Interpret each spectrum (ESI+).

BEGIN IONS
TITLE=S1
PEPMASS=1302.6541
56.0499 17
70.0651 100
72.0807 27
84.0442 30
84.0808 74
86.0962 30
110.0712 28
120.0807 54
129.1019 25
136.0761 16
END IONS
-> Low-mass fragments fit 136.0761 C8H10NO+, 129.1019 C6H13N2O+, 120.0807 C8H10N+, 110.0712 C5H8N3+, 86.0962 C5H12N+, 84.0808 C5H10N+, 84.0442 C4H6NO+, 72.0807 C4H10N+, 70.0651 C4H8N+, 56.0499 C3H6N+. tR 299 s.

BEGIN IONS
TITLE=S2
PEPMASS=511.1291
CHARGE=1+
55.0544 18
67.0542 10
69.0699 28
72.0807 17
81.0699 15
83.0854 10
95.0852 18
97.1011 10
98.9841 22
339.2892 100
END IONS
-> Low-mass fragments fit 97.1011 C7H13+, 95.0852 C7H11+, 83.0854 C6H11+, 81.0699 C6H9+, 72.0807 C4H10N+, 69.0699 C5H9+, 67.0542 C5H7+, 55.0544 C4H7+. tR 500 s.

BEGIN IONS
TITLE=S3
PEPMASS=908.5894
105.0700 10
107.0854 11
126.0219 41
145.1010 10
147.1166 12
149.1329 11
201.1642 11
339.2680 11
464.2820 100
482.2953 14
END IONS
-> Low-mass fragments fit 149.1329 C11H17+, 147.1166 C11H15+, 145.1010 C11H13+, 107.0854 C8H11+, 105.0700 C8H9+. tR 371 s.

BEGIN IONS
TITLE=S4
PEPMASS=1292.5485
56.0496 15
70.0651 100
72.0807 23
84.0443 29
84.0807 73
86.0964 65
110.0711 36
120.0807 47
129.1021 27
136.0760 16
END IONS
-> Low-mass fragments fit 136.0760 C8H10NO+, 129.1021 C6H13N2O+, 120.0807 C8H10N+, 110.0711 C5H8N3+, 86.0964 C5H12N+, 84.0807 C5H10N+, 84.0443 C4H6NO+, 72.0807 C4H10N+, 70.0651 C4H8N+, 56.0496 C3H6N+. tR 296 s.

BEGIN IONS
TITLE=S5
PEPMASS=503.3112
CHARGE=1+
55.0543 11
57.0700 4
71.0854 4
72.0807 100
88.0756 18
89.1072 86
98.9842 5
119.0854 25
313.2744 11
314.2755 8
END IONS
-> Tentative formulas, best first: C28H43N2O6+ (82% of fragment height). If C28H43N2O6+: fragments: 313.2744 C19H37O3+, 119.0854 C9H11+, 89.1072 C4H13N2+, 88.0756 C4H10NO+, 72.0807 C4H10N+, 71.0854 C5H11+, 57.0700 C4H9+, 55.0543 C4H7+. tR 401 s.

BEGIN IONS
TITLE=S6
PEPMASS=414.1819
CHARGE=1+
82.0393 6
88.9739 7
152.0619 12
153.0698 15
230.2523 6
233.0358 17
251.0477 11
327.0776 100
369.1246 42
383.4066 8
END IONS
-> Mass differences fit C2H7N to 369.1246. Low-mass fragments fit 82.0393 C3H4N3+. tR 475 s.

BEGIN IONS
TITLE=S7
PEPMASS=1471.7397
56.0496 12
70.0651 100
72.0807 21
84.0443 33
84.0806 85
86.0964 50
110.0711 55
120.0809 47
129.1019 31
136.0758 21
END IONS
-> Low-mass fragments fit 136.0758 C8H10NO+, 129.1019 C6H13N2O+, 120.0809 C8H10N+, 110.0711 C5H8N3+, 86.0964 C5H12N+, 84.0806 C5H10N+, 84.0443 C4H6NO+, 72.0807 C4H10N+, 70.0651 C4H8N+, 56.0496 C3H6N+. tR 293 s.

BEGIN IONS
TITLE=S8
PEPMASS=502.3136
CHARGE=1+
57.0701 21 C4H9+
71.0854 20 C5H11+
81.0700 9 C6H9+
85.1011 10 C6H13+
98.9844 15 H4O4P+
109.1009 8 C8H13+
123.1167 8 C9H15+
313.2392 7
313.2736 100 C19H37O3+
449.2666 15 C22H42O7P+ loss of 2 H2O + NH3
END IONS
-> Probably LPG 16:0, C22H45O9P, as [M+NH4]+. tR 424 s.

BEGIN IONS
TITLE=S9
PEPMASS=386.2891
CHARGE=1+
55.0544 10 C4H7+
60.0809 21 C3H10N+
67.0543 31 C5H7+
81.0697 26 C6H9+
83.0853 21 C6H11+
85.0282 16 C4H5O2+
95.0854 71 C7H11+
109.1010 45 C8H13+
183.1744 12 C12H23O+
386.2892 100 C21H40NO5+ precursor
END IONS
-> Ion formula C21H40NO5+; adduct and structure open. tR 365 s.

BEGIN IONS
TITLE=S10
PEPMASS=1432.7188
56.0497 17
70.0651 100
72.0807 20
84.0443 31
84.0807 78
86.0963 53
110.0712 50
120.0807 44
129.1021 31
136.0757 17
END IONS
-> Low-mass fragments fit 136.0757 C8H10NO+, 129.1021 C6H13N2O+, 120.0807 C8H10N+, 110.0712 C5H8N3+, 86.0963 C5H12N+, 84.0807 C5H10N+, 84.0443 C4H6NO+, 72.0807 C4H10N+, 70.0651 C4H8N+, 56.0497 C3H6N+. tR 293 s.

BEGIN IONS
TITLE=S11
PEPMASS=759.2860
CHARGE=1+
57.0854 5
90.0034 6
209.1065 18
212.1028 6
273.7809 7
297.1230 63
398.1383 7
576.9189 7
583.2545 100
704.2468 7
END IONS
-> Mass differences fit C6H8O6 to 583.2545. Tentative formulas, best first: C39H43N4O12+ (75% of fragment height). tR 382 s.

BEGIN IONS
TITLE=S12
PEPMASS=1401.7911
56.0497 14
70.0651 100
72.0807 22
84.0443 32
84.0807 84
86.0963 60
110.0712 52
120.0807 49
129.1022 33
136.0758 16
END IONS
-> Low-mass fragments fit 136.0758 C8H10NO+, 129.1022 C6H13N2O+, 120.0807 C8H10N+, 110.0712 C5H8N3+, 86.0963 C5H12N+, 84.0807 C5H10N+, 84.0443 C4H6NO+, 72.0807 C4H10N+, 70.0651 C4H8N+, 56.0497 C3H6N+. tR 293 s.

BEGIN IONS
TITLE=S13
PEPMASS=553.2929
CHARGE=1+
60.0809 14 C3H10N+
67.0544 6 C5H7+
79.0542 11 C6H7+
84.0807 7 C5H10N+
85.0283 100 C4H5O2+
91.0541 10 C7H7+
93.0696 7 C7H9+
130.0862 9 C6H12NO2+
144.1015 9 C7H14NO2+
553.2928 85 C26H46N2NaO7S+ precursor
END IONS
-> Ion formula probably C26H46N2NaO7S+. Another ion of the same compound would help confirm this. tR 340 s.

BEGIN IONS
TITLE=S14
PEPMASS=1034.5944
70.0652 38 C4H8N+
84.0809 28 C5H10N+
86.0965 21 C5H12N+
126.0219 100 C2H8NO3S+
128.0179 29 CH6NO6+
463.2719 20
480.2768 48
481.2826 59
482.2798 47
483.2830 20
END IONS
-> Ion formula probably C46H92N5O16S2+. Another ion of the same compound would help confirm this. tR 304 s.

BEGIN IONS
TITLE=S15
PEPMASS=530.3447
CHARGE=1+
57.0701 26 C4H9+
71.0855 14 C5H11+
81.0695 6 C6H9+
83.0855 5 C6H11+
85.1011 10 C6H13+
95.0857 6 C7H11+
98.9841 14 H4O4P+
155.0102 7 C3H8O5P+
313.2733 100 C19H37O3+
449.2645 17 C22H42O7P+ loss of C2H11NO2
END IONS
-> Probably LPG 18:0, C24H49O9P, as [M+NH4]+. tR 428 s.

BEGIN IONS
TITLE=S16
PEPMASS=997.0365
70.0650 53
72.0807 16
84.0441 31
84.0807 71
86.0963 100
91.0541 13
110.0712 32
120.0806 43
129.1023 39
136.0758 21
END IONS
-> Low-mass fragments fit 136.0758 C8H10NO+, 129.1023 C6H13N2O+, 120.0806 C8H10N+, 110.0712 C5H8N3+, 91.0541 C7H7+, 86.0963 C5H12N+, 84.0807 C5H10N+, 84.0441 C4H6NO+, 72.0807 C4H10N+, 70.0650 C4H8N+. tR 335 s.

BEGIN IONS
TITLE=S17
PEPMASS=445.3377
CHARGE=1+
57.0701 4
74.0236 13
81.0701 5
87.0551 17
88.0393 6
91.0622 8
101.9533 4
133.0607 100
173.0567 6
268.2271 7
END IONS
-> Low-mass fragments fit 88.0393 C3H6NO2+, 87.0551 C3H7N2O+, 81.0701 C6H9+, 74.0236 C2H4NO2+. Tentative formulas, best first: C22H45N4O5+ (78% of fragment height). tR 426 s.

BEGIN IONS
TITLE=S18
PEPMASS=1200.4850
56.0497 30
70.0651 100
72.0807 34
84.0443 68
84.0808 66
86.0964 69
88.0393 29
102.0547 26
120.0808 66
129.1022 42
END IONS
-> Low-mass fragments fit 129.1022 C6H13N2O+, 120.0808 C8H10N+, 102.0547 C4H8NO2+, 88.0393 C3H6NO2+, 86.0964 C5H12N+, 84.0808 C5H10N+, 84.0443 C4H6NO+, 72.0807 C4H10N+, 70.0651 C4H8N+, 56.0497 C3H6N+. tR 313 s.

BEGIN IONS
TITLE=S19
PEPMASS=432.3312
69.0334 12 C4H5O+
93.0698 11 C7H9+
105.0698 100 C8H9+
107.0853 9 C8H11+
112.9998 9
119.0856 36 C9H11+
121.0646 23 C8H9O+
128.8246 6
135.0801 14 C9H11O+
375.1924 8
END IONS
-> Ion formula probably C23H46NO6+. Another ion of the same compound would help confirm this. tR 389 s.

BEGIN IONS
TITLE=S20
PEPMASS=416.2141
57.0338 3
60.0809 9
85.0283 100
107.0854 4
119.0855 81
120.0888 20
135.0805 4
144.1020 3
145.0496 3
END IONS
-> Ion formula probably C24H31O6+. The selected precursor is its M+1 isotope peak. tR 405 s.

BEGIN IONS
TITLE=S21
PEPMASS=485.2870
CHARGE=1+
57.0337 6 C3H5O+
57.0700 27 C4H9+
71.0855 17 C5H11+
81.0696 5 C6H9+
85.1011 10 C6H13+
95.0855 11 C7H11+
98.9841 18 H4O4P+
155.0098 12 C3H8O5P+
313.2730 100 C19H37O3+
449.2635 6
END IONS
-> A weak lead: LPG 16:0, C22H45O9P, [M+H]+. tR 499 s.

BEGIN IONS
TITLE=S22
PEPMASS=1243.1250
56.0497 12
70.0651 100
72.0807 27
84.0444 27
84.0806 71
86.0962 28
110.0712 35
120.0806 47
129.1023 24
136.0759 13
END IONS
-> Low-mass fragments fit 136.0759 C8H10NO+, 129.1023 C6H13N2O+, 120.0806 C8H10N+, 110.0712 C5H8N3+, 86.0962 C5H12N+, 84.0806 C5H10N+, 84.0444 C4H6NO+, 72.0807 C4H10N+, 70.0651 C4H8N+, 56.0497 C3H6N+. tR 292 s.

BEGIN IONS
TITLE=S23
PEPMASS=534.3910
60.0808 10 C3H10N+
75.9947 3
81.0696 3
86.0963 31 C5H12N+
104.1068 100 C5H14NO+
124.9997 15 C2H6O4P+
184.0729 9 C5H15NO4P+
205.0590 3
206.1175 3
534.3914 28 C28H57NO6P+ precursor
END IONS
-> Probably LPC O-20:2, C28H56NO6P, as [M+H]+. tR 483 s.

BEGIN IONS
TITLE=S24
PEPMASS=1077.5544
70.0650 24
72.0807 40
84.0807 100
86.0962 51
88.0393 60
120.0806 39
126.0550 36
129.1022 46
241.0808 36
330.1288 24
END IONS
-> Low-mass fragments fit 129.1022 C6H13N2O+, 126.0550 C6H8NO2+, 120.0806 C8H10N+, 88.0393 C3H6NO2+, 86.0962 C5H12N+, 84.0807 C5H10N+, 72.0807 C4H10N+, 70.0650 C4H8N+. tR 309 s.

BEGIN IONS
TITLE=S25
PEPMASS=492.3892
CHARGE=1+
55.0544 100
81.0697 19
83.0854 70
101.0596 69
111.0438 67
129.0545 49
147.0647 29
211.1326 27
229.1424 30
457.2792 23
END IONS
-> Tentative formulas, best first: C26H54NO7+ (90% of fragment height). The first would be C26H50O7 as [M+NH4]+. If C26H54NO7+: main product ions: 229.1424 C12H21O4+, 211.1326 C12H19O3+, 147.0647 C6H11O4+, 129.0545 C6H9O3+, 111.0438 C6H7O2+, 101.0596 C5H9O2+, 83.0854 C6H11+, 81.0697 C6H9+, 55.0544 C4H7+. tR 378 s.

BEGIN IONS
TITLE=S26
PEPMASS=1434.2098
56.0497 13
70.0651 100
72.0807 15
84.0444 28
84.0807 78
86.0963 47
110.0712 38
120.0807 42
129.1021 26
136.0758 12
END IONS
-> Low-mass fragments fit 136.0758 C8H10NO+, 129.1021 C6H13N2O+, 120.0807 C8H10N+, 110.0712 C5H8N3+, 86.0963 C5H12N+, 84.0807 C5H10N+, 84.0444 C4H6NO+, 72.0807 C4H10N+, 70.0651 C4H8N+, 56.0497 C3H6N+. tR 295 s.

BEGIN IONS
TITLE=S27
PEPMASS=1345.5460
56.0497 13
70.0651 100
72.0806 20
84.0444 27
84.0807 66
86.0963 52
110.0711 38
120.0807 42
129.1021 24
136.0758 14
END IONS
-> Low-mass fragments fit 136.0758 C8H10NO+, 129.1021 C6H13N2O+, 120.0807 C8H10N+, 110.0711 C5H8N3+, 86.0963 C5H12N+, 84.0807 C5H10N+, 84.0444 C4H6NO+, 72.0806 C4H10N+, 70.0651 C4H8N+, 56.0497 C3H6N+. tR 297 s.

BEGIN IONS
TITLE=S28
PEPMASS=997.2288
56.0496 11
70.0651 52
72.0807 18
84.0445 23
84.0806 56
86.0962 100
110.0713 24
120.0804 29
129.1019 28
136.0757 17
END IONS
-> Low-mass fragments fit 136.0757 C8H10NO+, 129.1019 C6H13N2O+, 120.0804 C8H10N+, 110.0713 C5H8N3+, 86.0962 C5H12N+, 84.0806 C5H10N+, 84.0445 C4H6NO+, 72.0807 C4H10N+, 70.0651 C4H8N+, 56.0496 C3H6N+. tR 335 s.

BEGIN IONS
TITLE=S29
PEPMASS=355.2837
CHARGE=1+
67.0542 73 C5H7+
69.0698 29 C5H9+
81.0698 100 C6H9+
83.0855 28 C6H11+
93.0697 26 C7H9+
95.0854 78 C7H11+
109.1011 39 C8H13+
245.2256 38 C18H29+
263.2364 45 C18H31O+ loss of C3H8O3
337.2732 32 C21H37O3+ loss of H2O
END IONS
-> C21H39O4+; most likely C21H38O4 as [M+H]+. No structure assigned. tR 498 s.

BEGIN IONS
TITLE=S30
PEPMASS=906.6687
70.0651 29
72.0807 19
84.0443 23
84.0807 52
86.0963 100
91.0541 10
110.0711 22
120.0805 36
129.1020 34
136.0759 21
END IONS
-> Low-mass fragments fit 136.0759 C8H10NO+, 129.1020 C6H13N2O+, 120.0805 C8H10N+, 110.0711 C5H8N3+, 91.0541 C7H7+, 86.0963 C5H12N+, 84.0807 C5H10N+, 84.0443 C4H6NO+, 72.0807 C4H10N+, 70.0651 C4H8N+. tR 338 s.

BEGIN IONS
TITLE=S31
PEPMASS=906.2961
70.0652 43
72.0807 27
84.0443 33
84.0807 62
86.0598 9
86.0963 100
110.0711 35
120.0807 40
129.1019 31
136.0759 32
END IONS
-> Low-mass fragments fit 136.0759 C8H10NO+, 129.1019 C6H13N2O+, 120.0807 C8H10N+, 110.0711 C5H8N3+, 86.0963 C5H12N+, 86.0598 C4H8NO+, 84.0807 C5H10N+, 84.0443 C4H6NO+, 72.0807 C4H10N+, 70.0652 C4H8N+. tR 344 s.

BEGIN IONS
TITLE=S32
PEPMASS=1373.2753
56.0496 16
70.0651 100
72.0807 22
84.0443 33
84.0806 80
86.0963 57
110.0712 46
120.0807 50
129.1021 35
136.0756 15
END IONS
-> Low-mass fragments fit 136.0756 C8H10NO+, 129.1021 C6H13N2O+, 120.0807 C8H10N+, 110.0712 C5H8N3+, 86.0963 C5H12N+, 84.0806 C5H10N+, 84.0443 C4H6NO+, 72.0807 C4H10N+, 70.0651 C4H8N+, 56.0496 C3H6N+. tR 297 s.

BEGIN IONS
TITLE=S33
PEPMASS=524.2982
55.0544 19 C4H7+
69.0699 26 C5H9+
83.0854 17 C6H11+
86.0963 38 C5H12N+
88.0392 33 C3H6NO2+
95.0853 24 C7H11+
104.1069 86 C5H14NO+
124.9997 15 C2H6O4P+
184.0731 71 C5H15NO4P+
339.2886 100 C21H39O3+
END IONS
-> C24H47NO9P+; most likely C24H46NO9P as [M+H]+. No structure assigned. A better scan would help confirm this. tR 498 s.

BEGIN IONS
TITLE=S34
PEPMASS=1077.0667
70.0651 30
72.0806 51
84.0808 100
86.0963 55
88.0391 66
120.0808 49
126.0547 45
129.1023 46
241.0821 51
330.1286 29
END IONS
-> Low-mass fragments fit 129.1023 C6H13N2O+, 126.0547 C6H8NO2+, 120.0808 C8H10N+, 88.0391 C3H6NO2+, 86.0963 C5H12N+, 84.0808 C5H10N+, 72.0806 C4H10N+, 70.0651 C4H8N+. tR 309 s.

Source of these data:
Sample origin: Mus musculus
Instrument: Q Exactive
Study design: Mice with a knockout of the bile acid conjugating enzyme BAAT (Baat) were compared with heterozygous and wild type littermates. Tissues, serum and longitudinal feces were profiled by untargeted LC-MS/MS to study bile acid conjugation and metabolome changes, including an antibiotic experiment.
Sample: material: ileum; extract: 70% methanol; genotype: wild type
Data set: BAAT knockout mouse metabolome
Accession: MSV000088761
